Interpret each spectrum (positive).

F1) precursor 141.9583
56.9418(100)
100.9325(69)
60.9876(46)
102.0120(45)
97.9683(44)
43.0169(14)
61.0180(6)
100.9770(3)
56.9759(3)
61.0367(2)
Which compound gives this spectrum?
Likely inorganic or metal-containing ion. Elutes at 0.4 min.

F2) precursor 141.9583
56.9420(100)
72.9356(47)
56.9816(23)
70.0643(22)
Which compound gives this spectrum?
Likely inorganic or metal-containing ion. Elutes at 0.4 min.

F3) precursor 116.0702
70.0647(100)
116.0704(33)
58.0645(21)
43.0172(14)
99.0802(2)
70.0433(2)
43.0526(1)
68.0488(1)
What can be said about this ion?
Tentatively Proline, O=C(O)C1CCCN1 (C5H9NO2, [M+H]+). Likely class: Carboxylic acids and derivatives. Elutes at 0.5 min.
Peak formulas, by exact mass: 43.0172: C2H3O+ loss of C3H7NO | 58.0645: C3H8N+ loss of C2H2O2 | 70.0647: C4H8N+ loss of CH2O2 | 116.0704: C5H10NO2+ (precursor)
Chance of each structure for C5H9NO2 [M+H]+: Proline, O=C(O)C1CCCN1, p=0.58 | not listed, p=0.42

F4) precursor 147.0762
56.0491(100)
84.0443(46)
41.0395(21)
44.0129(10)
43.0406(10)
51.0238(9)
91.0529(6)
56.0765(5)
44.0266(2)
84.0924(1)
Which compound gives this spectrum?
Likely Glutamine, NC(=O)CCC(N)C(=O)O (C5H10N2O3, [M+H]+). Elutes at 0.5 min.
Peak formulas, by exact mass: 44.0129: CH2NO+ | 51.0238: C4H3+ loss of CH8N2O3 | 56.0491: C3H6N+ loss of C2H5NO3 | 84.0443: C4H6NO+ loss of CH5NO2
Chance of each structure for C5H10N2O3 [M+H]+: Glutamine, NC(=O)CCC(N)C(=O)O, p=0.87 | not listed, p=0.13

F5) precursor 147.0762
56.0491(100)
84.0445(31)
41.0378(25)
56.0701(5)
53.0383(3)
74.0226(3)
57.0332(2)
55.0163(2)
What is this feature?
Likely Glutamine, NC(=O)CCC(N)C(=O)O (C5H10N2O3, [M+H]+). Likely class: Carboxylic acids and derivatives. Elutes at 0.6 min.
Peak formulas, by exact mass: 41.0378: C3H5+ | 56.0491: C3H6N+ loss of C2H5NO3 | 84.0445: C4H6NO+ loss of CH5NO2
Chance of each structure for C5H10N2O3 [M+H]+: Glutamine, NC(=O)CCC(N)C(=O)O, p=0.88 | not listed, p=0.12

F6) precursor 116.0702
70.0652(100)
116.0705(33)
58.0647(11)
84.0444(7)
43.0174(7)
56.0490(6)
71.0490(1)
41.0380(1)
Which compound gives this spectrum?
Likely formula C5H9NO2 ([M+H]+, ion C5H10NO2+). Elutes at 0.6 min.
Peak formulas, by exact mass: 43.0174: C2H3O+ loss of C3H7NO | 56.0490: C3H6N+ loss of C2H4O2 | 58.0647: C3H8N+ loss of C2H2O2 | 70.0652: C4H8N+ loss of CH2O2 | 84.0444: C4H6NO+ loss of CH4O | 116.0705: C5H10NO2+ (precursor)
Chance of each structure for C5H9NO2 [M+H]+: Proline, O=C(O)C1CCCN1, p=0.46 | 4-iminopentanoic acid, CC(=N)CCC(=O)O, p=0.06 | not listed, p=0.48

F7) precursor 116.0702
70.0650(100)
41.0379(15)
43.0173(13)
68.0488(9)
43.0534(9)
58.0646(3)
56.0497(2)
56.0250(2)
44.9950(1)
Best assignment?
Tentatively Proline, O=C(O)C1CCCN1 (C5H9NO2, [M+H]+). Likely class: Carboxylic acids and derivatives. Elutes at 0.6 min.
Peak formulas, by exact mass: 41.0379: C3H5+ loss of C2H5NO2 | 43.0173: C2H3O+ loss of C3H7NO | 43.0534: C3H7+ loss of C2H3NO2 | 68.0488: C4H6N+ loss of CH4O2 | 70.0650: C4H8N+ loss of CH2O2
Chance of each structure for C5H9NO2 [M+H]+: Proline, O=C(O)C1CCCN1, p=0.60 | not listed, p=0.40

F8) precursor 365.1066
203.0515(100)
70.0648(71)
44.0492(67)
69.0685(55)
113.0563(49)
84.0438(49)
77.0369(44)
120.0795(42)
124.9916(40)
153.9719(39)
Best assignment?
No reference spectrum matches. Formula: undetermined. Low-mass fragments fit 84.0438 C4H6NO+, 70.0648 C4H8N+, 44.0492 C2H6N+. Possible markers: 84.0438 (glutamate or glutamine fragment), 70.0648 (proline immonium). Elutes at 0.6 min.

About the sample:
Species: Thapsia garganica
Preparation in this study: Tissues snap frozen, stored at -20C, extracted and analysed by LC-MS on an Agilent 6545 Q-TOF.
Project: Thapsia Chemical Defense
